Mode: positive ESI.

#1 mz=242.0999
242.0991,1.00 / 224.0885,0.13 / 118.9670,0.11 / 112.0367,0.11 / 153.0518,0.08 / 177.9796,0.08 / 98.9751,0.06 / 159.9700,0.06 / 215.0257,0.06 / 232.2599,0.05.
Tentatively pantothenic acid, CC(C)(CO)C(O)C(=O)NCCC(=O)O (C9H17NO5, [M+Na]+). Retention 66 s.

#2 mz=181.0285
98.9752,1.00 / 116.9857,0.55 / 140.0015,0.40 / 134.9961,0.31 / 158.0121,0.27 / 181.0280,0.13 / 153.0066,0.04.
Likely calcium adduct ion: CaC6H9N2O2+. Retention 53 s.

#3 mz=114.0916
114.0911,1.00 <C6H12NO+ (precursor)> / 96.0807,0.11 <C6H10N+> / 79.0541,0.11 <C6H7+> / 69.0697,0.04 <C5H9+> / 91.0572,0.02 / 86.0960,0.02 <C5H12N+> / 95.0488,0.02 / 88.9288,0.02 / 83.9914,0.02.
Tentatively Caprolactam, OC1=NCCCCC1 or a related isomer (C6H11NO, [M+H]+). Retention 59 s.
Candidates for C6H11NO [M+H]+, with the chance of each: Caprolactam, OC1=NCCCCC1 (30%); 2-iminocyclohexan-1-ol, N=C1CCCCC1O (6%); 4-aminocyclohex-3-en-1-ol, NC1=CCC(O)CC1 (5%); Cyclohexanone oxime, ON=C1CCCCC1 (5%); something else (54%)

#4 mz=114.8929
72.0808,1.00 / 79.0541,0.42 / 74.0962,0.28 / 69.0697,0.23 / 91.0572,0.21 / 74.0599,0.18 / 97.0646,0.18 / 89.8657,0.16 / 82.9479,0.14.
Unknown. Retention 2 s.

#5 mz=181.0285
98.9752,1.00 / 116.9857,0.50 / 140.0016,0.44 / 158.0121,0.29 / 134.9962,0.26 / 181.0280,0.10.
Likely calcium adduct ion: CaC6H9N2O2+. Retention 43 s.

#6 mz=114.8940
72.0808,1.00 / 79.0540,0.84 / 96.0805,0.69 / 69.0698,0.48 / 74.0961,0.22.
No confident match or formula. Retention 21 s.

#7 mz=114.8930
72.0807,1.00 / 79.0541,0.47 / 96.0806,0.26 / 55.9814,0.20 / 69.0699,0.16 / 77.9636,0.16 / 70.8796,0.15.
Not annotated. Retention 45 s.

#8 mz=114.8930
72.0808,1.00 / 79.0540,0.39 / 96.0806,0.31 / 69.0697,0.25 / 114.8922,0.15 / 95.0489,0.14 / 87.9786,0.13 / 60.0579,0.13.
Unknown. Retention 56 s.

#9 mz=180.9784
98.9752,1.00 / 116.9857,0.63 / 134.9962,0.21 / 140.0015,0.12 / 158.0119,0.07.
Reads as inorganic or metal-containing ion. Retention 68 s.

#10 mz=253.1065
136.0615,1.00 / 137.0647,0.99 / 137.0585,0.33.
Best ion formula, uncertain: C13H17O5+. May be an in-source fragment. Some main peaks are unassigned, so the spectrum may be mixed. Retention 66 s.

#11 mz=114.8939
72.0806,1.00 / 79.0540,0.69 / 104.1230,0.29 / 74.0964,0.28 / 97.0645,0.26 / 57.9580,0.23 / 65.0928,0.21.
Not annotated. Retention 10 s.

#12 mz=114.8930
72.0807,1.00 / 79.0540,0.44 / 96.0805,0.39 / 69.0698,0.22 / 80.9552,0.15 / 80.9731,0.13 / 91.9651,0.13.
No confident match or formula. Retention 61 s.

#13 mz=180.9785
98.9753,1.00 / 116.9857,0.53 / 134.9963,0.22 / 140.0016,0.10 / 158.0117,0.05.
Reads as inorganic or metal-containing ion. Retention 42 s.

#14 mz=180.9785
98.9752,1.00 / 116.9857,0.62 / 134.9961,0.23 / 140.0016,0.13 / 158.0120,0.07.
Reads as inorganic or metal-containing ion. Retention 63 s.

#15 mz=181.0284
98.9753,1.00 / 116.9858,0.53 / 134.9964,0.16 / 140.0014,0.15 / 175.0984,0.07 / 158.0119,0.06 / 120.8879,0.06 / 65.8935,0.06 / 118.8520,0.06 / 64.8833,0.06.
Likely calcium adduct ion: CaC6H9N2O2+. Retention 33 s.

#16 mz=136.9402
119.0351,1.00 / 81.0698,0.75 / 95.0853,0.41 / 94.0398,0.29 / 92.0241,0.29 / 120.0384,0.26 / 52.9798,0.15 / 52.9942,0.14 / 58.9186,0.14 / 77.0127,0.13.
Unassigned. Retention 64 s.

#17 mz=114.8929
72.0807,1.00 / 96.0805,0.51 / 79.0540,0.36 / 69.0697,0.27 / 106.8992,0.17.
Not annotated. Retention 67 s.

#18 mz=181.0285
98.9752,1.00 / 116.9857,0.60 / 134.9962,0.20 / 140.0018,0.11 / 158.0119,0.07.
Likely calcium adduct ion: CaC6H9N2O2+. Retention 48 s.

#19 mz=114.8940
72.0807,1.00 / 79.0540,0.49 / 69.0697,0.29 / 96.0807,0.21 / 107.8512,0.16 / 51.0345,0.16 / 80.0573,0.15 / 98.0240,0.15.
Unassigned. Retention 5 s.

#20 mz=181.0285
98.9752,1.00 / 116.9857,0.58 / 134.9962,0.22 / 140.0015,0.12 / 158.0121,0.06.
Likely calcium adduct ion: CaC6H9N2O2+. Retention 38 s.

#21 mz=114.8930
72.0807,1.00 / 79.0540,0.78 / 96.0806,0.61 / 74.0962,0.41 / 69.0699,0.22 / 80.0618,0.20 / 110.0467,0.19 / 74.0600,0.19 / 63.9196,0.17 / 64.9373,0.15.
No annotation. Retention 7 s.

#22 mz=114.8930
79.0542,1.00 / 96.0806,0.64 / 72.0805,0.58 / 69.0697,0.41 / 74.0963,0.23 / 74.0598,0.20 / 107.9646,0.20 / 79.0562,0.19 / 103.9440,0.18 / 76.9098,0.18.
Not annotated. Retention 17 s.

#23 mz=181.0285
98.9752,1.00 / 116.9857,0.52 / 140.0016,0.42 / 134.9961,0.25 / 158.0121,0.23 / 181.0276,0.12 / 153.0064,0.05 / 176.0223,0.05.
Likely calcium adduct ion: CaC6H9N2O2+. Retention 64 s.

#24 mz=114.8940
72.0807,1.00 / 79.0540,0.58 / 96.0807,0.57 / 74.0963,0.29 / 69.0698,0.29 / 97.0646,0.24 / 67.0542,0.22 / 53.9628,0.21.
Not annotated. Retention 15 s.

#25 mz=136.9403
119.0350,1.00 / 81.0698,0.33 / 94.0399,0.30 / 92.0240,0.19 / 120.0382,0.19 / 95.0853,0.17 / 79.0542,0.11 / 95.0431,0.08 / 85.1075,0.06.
No annotation. Retention 54 s.

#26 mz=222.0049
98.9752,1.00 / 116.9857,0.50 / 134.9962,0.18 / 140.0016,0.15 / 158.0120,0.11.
Likely calcium adduct ion: CaC6H9NO4Na+. Retention 49 s.

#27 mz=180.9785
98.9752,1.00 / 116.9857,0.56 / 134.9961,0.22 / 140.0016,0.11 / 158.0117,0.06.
Reads as inorganic or metal-containing ion. Retention 52 s.

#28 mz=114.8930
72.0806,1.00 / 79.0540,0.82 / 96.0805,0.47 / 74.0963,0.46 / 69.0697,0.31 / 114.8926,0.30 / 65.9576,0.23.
No confident match or formula. Retention 12 s.

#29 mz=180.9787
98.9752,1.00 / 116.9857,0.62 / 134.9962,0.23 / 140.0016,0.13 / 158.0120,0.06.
Reads as inorganic or metal-containing ion. Retention 57 s.

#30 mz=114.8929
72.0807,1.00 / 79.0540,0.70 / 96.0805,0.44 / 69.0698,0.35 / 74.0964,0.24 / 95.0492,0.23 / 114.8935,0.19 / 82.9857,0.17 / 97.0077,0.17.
Not annotated. Retention 51 s.

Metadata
Mass spectrometer: Thermo Fusion
Sample: method: positive ion mode; run type: standard; material: metabolite standards
Title: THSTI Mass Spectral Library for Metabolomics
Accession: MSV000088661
